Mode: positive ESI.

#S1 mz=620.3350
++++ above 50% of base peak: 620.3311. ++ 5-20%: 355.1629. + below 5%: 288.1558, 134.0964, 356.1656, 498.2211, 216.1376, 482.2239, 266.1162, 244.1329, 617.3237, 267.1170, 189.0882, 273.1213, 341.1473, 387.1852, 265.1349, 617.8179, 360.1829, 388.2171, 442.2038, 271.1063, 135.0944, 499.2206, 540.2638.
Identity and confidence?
[M+Na]+ of C33H47N3O7; best candidate, uncertain: Yanucamide A, C#CCCCC1OC(=O)CCNC(=O)C(Cc2ccccc2)N(C)C(=O)C(C(C)C)OC(=O)C(C(C)C)NC(=O)C1(C)C. Estimated probability 0.56. Retention time: 365 s.
Assigned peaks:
- 620.3311 C33H47N3NaO7+ (precursor)
- 442.2038 C26H29NNaO4+
- 387.1852 C19H28N2NaO5+
- 265.1349 C17H17N2O+
- 134.0964 C9H12N+
Possible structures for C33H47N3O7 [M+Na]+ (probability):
- Yanucamide A, C#CCCCC1OC(=O)CCNC(=O)C(Cc2ccccc2)N(C)C(=O)C(C(C)C)OC(=O)C(C(C)C)NC(=O)C1(C)C (56%)
- other (44%)

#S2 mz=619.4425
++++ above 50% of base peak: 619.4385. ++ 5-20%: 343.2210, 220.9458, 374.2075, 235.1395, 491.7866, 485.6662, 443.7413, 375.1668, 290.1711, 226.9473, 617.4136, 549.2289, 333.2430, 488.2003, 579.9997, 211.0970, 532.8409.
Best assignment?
Ion formula probably C31H64NaO10+. This ion alone may not settle the call. Retention time: 412 s.

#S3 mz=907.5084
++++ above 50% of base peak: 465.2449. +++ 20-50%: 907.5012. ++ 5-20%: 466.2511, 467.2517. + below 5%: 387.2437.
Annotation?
Ion formula probably C46H76NaO16+. Estimated probability 0.58. Retention time: 414 s.

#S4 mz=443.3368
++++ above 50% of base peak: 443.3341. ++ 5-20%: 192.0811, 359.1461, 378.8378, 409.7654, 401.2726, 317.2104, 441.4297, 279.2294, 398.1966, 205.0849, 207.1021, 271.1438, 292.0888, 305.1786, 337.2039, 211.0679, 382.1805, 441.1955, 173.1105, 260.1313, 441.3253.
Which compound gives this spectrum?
Ion formula probably C23H48NaO6+. This ion alone may not settle the call. Retention time: 414 s.

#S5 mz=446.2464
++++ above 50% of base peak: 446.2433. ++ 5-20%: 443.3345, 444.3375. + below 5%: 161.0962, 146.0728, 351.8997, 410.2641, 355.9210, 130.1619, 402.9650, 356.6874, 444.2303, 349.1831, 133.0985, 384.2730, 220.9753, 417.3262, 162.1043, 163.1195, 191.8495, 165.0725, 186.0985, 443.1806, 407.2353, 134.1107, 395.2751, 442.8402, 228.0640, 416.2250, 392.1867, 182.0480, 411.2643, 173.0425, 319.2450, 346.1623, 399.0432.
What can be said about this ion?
The ion is C24H38ClNNaO3+. This ion alone may not settle the call. Retention time: 420 s.

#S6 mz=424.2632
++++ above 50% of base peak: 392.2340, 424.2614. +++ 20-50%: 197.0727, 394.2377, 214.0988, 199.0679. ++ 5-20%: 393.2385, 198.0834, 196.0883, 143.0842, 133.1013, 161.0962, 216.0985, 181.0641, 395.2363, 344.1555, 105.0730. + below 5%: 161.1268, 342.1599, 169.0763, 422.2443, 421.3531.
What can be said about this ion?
Tentatively CCCCCC(CC=CCCC(=O)NCC(=CCl)C1=C(C)CCC(C)C1=O)OC or a related isomer (C24H38ClNO3, [M+H]+). Likely class: Prenol lipids. Estimated probability 0.53. Retention time: 421 s.
Assigned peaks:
- 424.2614 C24H39ClNO3+ (precursor)
- 395.2363 C23H36ClO3+ (CH3N lost)
- 392.2340 C23H35ClNO2+ (CH4O lost)
- 214.0988 C11H17ClNO+
- 197.0727 C11H14ClO+
- 196.0883 C11H15ClN+
- 169.0763 C10H14Cl+
- 161.0962 C11H13O+
- 143.0842 C11H11+
- 133.1013 C10H13+
Possible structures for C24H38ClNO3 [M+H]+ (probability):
- CCCCCC(CC=CCCC(=O)NCC(=CCl)C1=C(C)CCC(C)C1=O)OC (53%)
- other (47%)

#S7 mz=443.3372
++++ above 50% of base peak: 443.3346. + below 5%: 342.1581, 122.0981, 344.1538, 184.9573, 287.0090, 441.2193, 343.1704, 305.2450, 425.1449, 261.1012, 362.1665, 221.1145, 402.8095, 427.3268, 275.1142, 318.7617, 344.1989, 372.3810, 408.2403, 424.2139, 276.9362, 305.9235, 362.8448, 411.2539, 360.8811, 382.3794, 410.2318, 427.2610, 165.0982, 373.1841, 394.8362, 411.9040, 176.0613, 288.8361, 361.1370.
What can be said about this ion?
Ion formula probably C23H48NaO6+. This ion alone may not settle the call. Retention time: 425 s.

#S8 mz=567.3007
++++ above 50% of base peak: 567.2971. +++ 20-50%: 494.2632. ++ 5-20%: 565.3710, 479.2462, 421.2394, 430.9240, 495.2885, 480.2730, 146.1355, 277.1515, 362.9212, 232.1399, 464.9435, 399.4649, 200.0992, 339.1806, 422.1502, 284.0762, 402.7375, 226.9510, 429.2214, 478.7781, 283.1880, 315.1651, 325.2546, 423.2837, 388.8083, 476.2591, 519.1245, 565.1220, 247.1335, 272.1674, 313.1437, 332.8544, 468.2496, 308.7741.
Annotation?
Ion formula probably C34H39N4O4+. A better scan would help confirm this. Estimated probability 0.68. Retention time: 427 s.
Assigned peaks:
- 567.2971 C34H39N4O4+ (precursor)
- 494.2632 C33H36NO3+ (CH3N3O lost)
- 479.2462 C30H31N4O2+ (C4H8O2 lost)
- 468.2496 C31H34NO3+ (C3H5N3O lost)
- 423.2837 C30H35N2+
- 422.1502 C26H20N3O3+
- 421.2394 C28H29N4+
- 339.1806 C19H23N4O2+
- 325.2546 C23H33O+
- 283.1880 C16H27O4+
- 277.1515 C15H21N2O3+
- 272.1674 C17H22NO2+
- 247.1335 C15H19O3+

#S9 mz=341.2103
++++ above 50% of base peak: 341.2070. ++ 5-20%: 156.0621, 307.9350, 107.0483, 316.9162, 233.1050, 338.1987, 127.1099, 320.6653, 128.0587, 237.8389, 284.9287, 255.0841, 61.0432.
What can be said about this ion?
Ion formula probably C20H30NaO3+. This ion alone may not settle the call. Retention time: 434 s.

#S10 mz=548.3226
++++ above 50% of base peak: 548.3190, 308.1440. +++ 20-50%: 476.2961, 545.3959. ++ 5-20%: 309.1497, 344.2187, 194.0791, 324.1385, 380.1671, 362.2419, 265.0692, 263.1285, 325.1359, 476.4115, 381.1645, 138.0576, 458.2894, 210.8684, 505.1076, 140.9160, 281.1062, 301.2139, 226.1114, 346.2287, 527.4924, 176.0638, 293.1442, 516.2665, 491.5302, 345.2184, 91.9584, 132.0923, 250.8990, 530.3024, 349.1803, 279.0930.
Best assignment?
Ion formula probably C28H47NNaO8+. Estimated probability 0.52. Retention time: 434 s.
Assigned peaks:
- 548.3190 C28H47NNaO8+ (precursor)
- 530.3024 C28H45NNaO7+ (H2O lost)
- 349.1803 C14H30NaO8+
- 345.2184 C25H29O+
- 324.1385 C14H23NNaO6+
- 308.1440 C14H23NNaO5+
- 263.1285 C15H19O4+
Possible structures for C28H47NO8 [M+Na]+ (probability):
- Tumonoic Acid B, CCCCCCCC=C(C)C(O)C(C)C(=O)N1CCCC1C(=O)OC(C(=O)OC(C)C(=O)O)C(C)CC (38%)
- other (62%)

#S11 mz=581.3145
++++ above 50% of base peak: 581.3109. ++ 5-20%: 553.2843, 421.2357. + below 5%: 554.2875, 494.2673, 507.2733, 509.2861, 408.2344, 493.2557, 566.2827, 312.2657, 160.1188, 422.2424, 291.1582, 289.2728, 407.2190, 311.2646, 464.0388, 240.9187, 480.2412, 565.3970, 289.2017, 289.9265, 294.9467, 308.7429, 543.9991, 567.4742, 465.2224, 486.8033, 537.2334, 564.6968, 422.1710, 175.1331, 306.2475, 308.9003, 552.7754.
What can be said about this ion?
C35H41N4O4+; most likely C35H40N4O4 as [M+H]+. No structure assigned. A better scan would help confirm this. Estimated probability 0.70. Retention time: 454 s.
Assigned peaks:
- 581.3109 C35H41N4O4+ (precursor)
- 553.2843 C33H37N4O4+ (C2H4 lost)
- 509.2861 C32H37N4O2+ (C3H4O2 lost)
- 507.2733 C32H35N4O2+ (C3H6O2 lost)
- 494.2673 C33H36NO3+ (C2H5N3O lost)
- 493.2557 C31H33N4O2+ (C4H8O2 lost)
- 480.2412 C34H30N3+
- 465.2224 C30H29N2O3+
- 422.2424 C25H32N3O3+
- 422.1710 C28H24NO3+
- 408.2344 C29H30NO+
- 289.2017 C16H25N4O+
- 175.1331 C9H19O3+

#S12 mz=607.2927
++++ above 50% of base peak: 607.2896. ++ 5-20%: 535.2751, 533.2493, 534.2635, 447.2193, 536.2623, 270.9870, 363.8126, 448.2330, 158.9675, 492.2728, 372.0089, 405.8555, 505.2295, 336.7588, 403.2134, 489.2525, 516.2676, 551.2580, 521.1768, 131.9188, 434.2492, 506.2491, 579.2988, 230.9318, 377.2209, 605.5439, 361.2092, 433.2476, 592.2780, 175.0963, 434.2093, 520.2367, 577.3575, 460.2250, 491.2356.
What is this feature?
Ion formula probably C36H39N4O5+. This ion alone may not settle the call. Estimated probability 0.69. Retention time: 550 s.
Assigned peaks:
- 607.2896 C36H39N4O5+ (precursor)
- 579.2988 C35H39N4O4+ (CO lost)
- 551.2580 C34H35N2O5+ (C2H4N2 lost)
- 535.2751 C33H35N4O3+ (C3H4O2 lost)
- 534.2635 C35H36NO4+ (CH3N3O lost)
- 521.1768 C30H25N4O5+ (C6H14 lost)
- 516.2676 C34H34N3O2+ (C2H5NO3 lost)
- 506.2491 C32H32N3O3+
- 491.2356 C32H31N2O3+
- 448.2330 C30H30N3O+
- 434.2492 C31H32NO+
- 361.2092 C20H29N2O4+

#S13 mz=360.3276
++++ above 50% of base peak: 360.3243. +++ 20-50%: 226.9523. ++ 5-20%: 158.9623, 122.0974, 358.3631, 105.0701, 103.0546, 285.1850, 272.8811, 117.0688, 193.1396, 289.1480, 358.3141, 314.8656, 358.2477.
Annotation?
Ion formula probably C24H42NO+. A better scan would help confirm this. Retention time: 584 s.

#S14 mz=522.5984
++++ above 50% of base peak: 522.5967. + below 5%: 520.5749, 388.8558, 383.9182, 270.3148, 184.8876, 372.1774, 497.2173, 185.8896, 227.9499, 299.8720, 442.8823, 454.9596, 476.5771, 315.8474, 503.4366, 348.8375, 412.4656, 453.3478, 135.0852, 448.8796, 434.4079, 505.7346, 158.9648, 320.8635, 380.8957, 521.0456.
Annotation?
Ion formula probably C36H76N+. A better scan would help confirm this. Retention time: 605 s.

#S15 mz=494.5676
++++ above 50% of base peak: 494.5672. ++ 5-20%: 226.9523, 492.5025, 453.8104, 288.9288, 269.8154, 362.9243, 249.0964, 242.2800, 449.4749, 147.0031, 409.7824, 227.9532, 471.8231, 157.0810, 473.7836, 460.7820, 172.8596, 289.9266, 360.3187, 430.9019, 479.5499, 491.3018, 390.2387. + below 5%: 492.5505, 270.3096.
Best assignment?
Ion formula probably C34H72N+. A better scan would help confirm this. Retention time: 621 s.

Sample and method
Organism or sample type: Cyanobacteria
Acquired on: maXis
Preparation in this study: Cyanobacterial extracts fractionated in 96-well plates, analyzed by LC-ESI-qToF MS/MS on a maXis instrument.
Sample metadata: method: LC-ESI-qToF MS/MS, maXis
Study: Cyanobacteria
